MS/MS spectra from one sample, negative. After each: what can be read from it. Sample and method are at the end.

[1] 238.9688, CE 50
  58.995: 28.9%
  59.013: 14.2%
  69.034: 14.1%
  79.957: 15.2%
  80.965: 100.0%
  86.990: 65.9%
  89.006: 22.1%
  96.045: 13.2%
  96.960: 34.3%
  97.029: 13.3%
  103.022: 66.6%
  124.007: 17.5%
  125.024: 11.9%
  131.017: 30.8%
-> Formula candidates: C6H7O6S2- (score 0.72, explains 82%). If right, neutral C6H8O6S2, [M-H]-. Under C6H7O6S2-: assigned ions: 131.017 C5H7O2S-, 125.024 C6H5O3-, 103.022 C4H7OS-, 97.029 C5H5O2-, 96.960 HO4S-, 89.006 C3H5OS-, 86.990 C3H3OS-, 80.965 HO3S-, 69.034 C4H5O-, 59.013 C2H3O2-, 58.995 C2H3S-.

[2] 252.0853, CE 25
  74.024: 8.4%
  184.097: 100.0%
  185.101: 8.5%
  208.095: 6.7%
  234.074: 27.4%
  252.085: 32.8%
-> Losses from the precursor: H2O to 234.074. Fragments with one fitting formula: 74.024 C2H4NO2-.

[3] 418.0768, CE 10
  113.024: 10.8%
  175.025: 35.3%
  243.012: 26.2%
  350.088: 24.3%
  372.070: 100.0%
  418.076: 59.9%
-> Losses from the precursor: CH2O2 to 372.070. Fragments with one fitting formula: 113.024 C5H5O3-.

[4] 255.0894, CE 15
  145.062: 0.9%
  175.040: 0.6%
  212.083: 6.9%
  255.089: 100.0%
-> Likely formula C13H12N4O2 ([M-H]-, ion C13H11N4O2-). (p = 0.85).
Structure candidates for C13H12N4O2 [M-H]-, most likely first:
- 6,7,8-trimethyl-1H-benzo[g]pteridine-2,4-dione, Cc1cc2nc3[nH]c(=O)[nH]c(=O)c3nc2c(C)c1C 0.05
- 7,8,9-trimethyl-1H-benzo[g]pteridine-2,4-dione, Cc1cc2nc3c(=O)[nH]c(=O)[nH]c3nc2c(C)c1C 0.04
- 8-ethyl-7-methyl-1H-benzo[g]pteridine-2,4-dione, CCc1cc2nc3[nH]c(=O)[nH]c(=O)c3nc2cc1C 0.04
- 7-ethyl-8-methyl-1H-benzo[g]pteridine-2,4-dione, CCc1cc2nc3c(=O)[nH]c(=O)[nH]c3nc2cc1C 0.03
- something else 0.84
Peaks:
- 255.089 C13H11N4O2- precursor
- 212.083 C12H10N3O- loss of HNCO

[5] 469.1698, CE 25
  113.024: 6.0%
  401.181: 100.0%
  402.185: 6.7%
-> Formula candidates: C26H29O6S- (score 0.44, explains 93%).

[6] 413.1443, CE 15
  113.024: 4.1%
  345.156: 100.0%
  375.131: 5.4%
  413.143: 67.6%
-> Formula candidates: C19H25O10- (score 0.52, explains 90%). Under C19H25O10-: assigned ions: 375.131 C16H23O10-, 113.024 C5H5O3-.

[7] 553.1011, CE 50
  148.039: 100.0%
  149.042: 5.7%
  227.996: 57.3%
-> Formula candidates: C28H25O8S2- (score 0.15, explains 88%).

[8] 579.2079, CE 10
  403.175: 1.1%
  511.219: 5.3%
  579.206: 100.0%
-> Tentative composition C28H35O13-. This scan alone may not settle the call. (p = 0.75).
Peaks:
- 579.206 C28H35O13- precursor
- 403.175 C22H27O7-

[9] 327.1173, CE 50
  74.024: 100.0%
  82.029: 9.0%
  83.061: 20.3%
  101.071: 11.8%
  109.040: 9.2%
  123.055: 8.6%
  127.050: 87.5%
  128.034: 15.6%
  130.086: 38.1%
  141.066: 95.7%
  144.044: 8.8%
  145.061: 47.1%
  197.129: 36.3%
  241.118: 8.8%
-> Fragments with one fitting formula: 145.061 C5H9N2O3-, 101.071 C4H9N2O-, 74.024 C2H4NO2-. Often a marker: 74.024 (glycinate); isomers are possible.

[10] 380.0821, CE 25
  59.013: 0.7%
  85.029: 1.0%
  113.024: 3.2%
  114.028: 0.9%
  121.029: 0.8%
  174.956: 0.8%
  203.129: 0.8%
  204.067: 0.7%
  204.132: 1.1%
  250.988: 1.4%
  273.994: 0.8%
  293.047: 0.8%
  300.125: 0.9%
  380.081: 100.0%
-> Losses from the precursor: SO3 to 300.125. Fragments with one fitting formula: 113.024 C5H5O3-, 85.029 C4H5O2-, 59.013 C2H3O2-. Often a marker: 113.024 (hexuronic acid or hexose fragment); isomers are possible.

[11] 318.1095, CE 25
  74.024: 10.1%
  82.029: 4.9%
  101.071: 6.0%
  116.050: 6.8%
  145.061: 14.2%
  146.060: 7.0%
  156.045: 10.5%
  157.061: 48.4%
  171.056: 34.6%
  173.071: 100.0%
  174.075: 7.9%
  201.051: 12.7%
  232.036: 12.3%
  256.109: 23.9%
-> Formula candidates: C15H16N3O5- (score 0.71, explains 88%). If right, neutral C15H17N3O5, [M-H]-. Under C15H16N3O5-: main product ions: 256.109 C14H14N3O2-, 232.036 C10H6N3O4-, 201.051 C7H9N2O5-, 173.071 C10H9N2O-, 171.056 C10H7N2O-, 157.061 C6H9N2O3-, 156.045 C10H6NO-, 146.060 C9H8NO-, 145.061 C5H9N2O3-, 116.050 C8H6N-, 101.071 C4H9N2O-, 82.029 C4H4NO-, 74.024 C2H4NO2-.

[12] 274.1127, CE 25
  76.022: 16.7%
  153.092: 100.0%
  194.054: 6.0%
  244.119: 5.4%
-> Tentative composition C12H20NO4S-. (p = 0.87).
Peaks:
- 153.092 C9H13O2-
- 76.022 C2H6NS-

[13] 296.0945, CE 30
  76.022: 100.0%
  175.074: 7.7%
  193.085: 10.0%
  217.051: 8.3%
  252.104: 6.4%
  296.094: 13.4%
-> Tentative composition C12H19NNaO4S-. Another ion of the same compound would help confirm this. (p = 0.84).
Peaks:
- 296.094 C12H19NNaO4S- precursor
- 252.104 C11H19NNaO2S- loss of CO2
- 217.051 C7H14NaO4S- loss of C5H5N
- 193.085 C9H14NaO3-
- 175.074 C9H12NaO2-
- 76.022 C2H6NS-

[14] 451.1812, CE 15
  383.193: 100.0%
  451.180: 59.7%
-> Formula candidates: C23H31O7S- (score 0.52, explains 90%).

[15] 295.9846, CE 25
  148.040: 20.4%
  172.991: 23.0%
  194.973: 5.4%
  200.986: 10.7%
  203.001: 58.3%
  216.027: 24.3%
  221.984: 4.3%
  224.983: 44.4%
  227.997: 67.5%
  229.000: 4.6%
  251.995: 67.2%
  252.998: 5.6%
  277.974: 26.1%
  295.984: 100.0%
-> Formula candidates: C12H7FNO3S2- (score 0.30, explains 82%). Losses from the precursor: H2O to 277.974, CO2 to 251.995, SO3 to 216.027.

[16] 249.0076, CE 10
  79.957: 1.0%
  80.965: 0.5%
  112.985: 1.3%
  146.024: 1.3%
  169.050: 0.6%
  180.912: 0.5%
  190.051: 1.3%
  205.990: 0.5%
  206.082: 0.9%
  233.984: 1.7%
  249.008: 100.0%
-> Composition C8H9O7S-; not identified further. This scan alone may not settle the call.

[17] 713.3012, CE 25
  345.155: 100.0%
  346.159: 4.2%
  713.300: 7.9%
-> Formula candidates: C34H49O16- (score 0.29, explains 100%).

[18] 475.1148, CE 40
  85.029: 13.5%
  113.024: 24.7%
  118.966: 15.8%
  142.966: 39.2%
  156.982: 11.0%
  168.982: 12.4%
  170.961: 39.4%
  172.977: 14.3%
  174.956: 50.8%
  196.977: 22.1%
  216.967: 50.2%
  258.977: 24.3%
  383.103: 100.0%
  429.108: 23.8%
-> Formula candidates: C17H23N4O10S- (score 0.08, explains 96%). Losses from the precursor: CH2O2 to 429.108. Fragments with one fitting formula: 113.024 C5H5O3-, 85.029 C4H5O2-. Often a marker: 113.024 (hexuronic acid or hexose fragment); isomers are possible.

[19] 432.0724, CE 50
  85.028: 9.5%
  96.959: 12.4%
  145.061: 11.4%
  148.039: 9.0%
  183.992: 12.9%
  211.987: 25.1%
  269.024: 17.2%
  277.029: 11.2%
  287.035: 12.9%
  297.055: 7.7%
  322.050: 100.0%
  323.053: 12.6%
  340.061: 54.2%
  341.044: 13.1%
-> Formula candidates: C15H18N3O10S- (score 0.55, explains 100%). Under C15H18N3O10S-: fragments: 341.044 C13H13N2O7S-, 340.061 C13H14N3O6S-, 297.055 C12H13N2O5S-, 287.035 C10H11N2O6S-, 277.029 C12H9N2O4S-, 269.024 C10H9N2O5S-, 211.987 C4H6NO7S-, 183.992 C3H6NO6S-, 148.039 C8H6NO2-, 145.061 C5H9N2O3-, 96.959 HO4S-.

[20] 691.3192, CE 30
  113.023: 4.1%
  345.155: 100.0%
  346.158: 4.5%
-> Possibly a dimer of the ion at 345.155. Formula candidates: C32H51O16- (score 0.54, explains 100%). Under C32H51O16-: peaks explained: 345.155 C16H25O8-, 113.023 C5H5O3-.

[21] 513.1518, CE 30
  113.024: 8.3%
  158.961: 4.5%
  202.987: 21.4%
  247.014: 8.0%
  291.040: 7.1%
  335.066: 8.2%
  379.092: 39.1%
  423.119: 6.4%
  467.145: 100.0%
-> Losses from the precursor: CH2O2 to 467.145. Fragments with one fitting formula: 113.024 C5H5O3-.

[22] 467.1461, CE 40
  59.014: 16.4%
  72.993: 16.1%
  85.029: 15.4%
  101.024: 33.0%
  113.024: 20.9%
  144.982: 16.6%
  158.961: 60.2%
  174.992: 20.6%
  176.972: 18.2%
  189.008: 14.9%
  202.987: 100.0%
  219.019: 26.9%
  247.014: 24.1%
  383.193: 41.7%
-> Fragments with one fitting formula: 113.024 C5H5O3-, 101.024 C4H5O3-, 85.029 C4H5O2-, 72.993 C2HO3-, 59.014 C2H3O2-. Often a marker: 113.024 (hexuronic acid or hexose fragment); isomers are possible.

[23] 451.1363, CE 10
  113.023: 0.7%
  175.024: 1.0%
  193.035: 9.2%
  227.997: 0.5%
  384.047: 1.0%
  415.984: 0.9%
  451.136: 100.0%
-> Formula candidates: C18H28O11P- (score 0.14, explains 74%).

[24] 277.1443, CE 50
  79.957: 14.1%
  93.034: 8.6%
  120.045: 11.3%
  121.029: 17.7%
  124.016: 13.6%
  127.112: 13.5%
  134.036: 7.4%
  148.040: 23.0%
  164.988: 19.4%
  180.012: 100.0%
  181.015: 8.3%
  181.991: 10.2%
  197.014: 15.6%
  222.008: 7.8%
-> Likely formula C16H22O4 ([M-H]-, ion C16H21O4-). Some main peaks are unassigned, so the spectrum may be mixed.

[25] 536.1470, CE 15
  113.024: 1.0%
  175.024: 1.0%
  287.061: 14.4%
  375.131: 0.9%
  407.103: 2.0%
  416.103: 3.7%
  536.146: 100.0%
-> Losses from the precursor: C5H7NO3 to 407.103. Fragments with one fitting formula: 113.024 C5H5O3-.

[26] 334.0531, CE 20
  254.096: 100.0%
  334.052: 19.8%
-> Formula candidates: C11H16N3O5S2- (score 0.08, explains 91%). Losses from the precursor: SO3 to 254.096.

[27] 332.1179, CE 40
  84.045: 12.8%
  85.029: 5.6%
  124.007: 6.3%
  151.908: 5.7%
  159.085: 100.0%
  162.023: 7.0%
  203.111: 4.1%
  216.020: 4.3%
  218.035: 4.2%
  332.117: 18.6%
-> Likely formula C14H23NO6S ([M-H]-, ion C14H22NO6S-). Likely class: Carboxylic acids and derivatives. (p = 0.83).
Structure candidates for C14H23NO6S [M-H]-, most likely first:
- CC(=O)NC(CSC1CC(=O)OC1CCCCCO)C(=O)O 0.16
- something else 0.84
Peaks:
- 332.117 C14H22NO6S- precursor
- 203.111 C10H19O2S-
- 162.023 C5H8NO3S-
- 159.085 C8H15OS-
- 124.007 C2H6NO3S-
- 85.029 C4H5O2-
- 84.045 C4H6NO-

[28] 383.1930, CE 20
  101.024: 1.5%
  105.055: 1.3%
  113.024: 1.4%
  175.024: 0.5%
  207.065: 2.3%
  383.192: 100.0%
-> Fragments with one fitting formula: 113.024 C5H5O3-, 105.055 C4H9O3-, 101.024 C4H5O3-. Often a marker: 113.024 (hexuronic acid or hexose fragment); isomers are possible.

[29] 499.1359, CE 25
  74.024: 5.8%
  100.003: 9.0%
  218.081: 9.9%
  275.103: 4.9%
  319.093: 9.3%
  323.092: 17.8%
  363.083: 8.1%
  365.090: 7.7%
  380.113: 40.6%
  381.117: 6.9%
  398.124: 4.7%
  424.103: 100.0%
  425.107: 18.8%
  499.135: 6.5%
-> Formula candidates: C24H23N2O10- (score 0.09, explains 93%). Losses from the precursor: C2H5NO2 to 424.103. Fragments with one fitting formula: 100.003 C3H2NO3-, 74.024 C2H4NO2-.

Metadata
Organism listed for the study: Homo sapiens
Project: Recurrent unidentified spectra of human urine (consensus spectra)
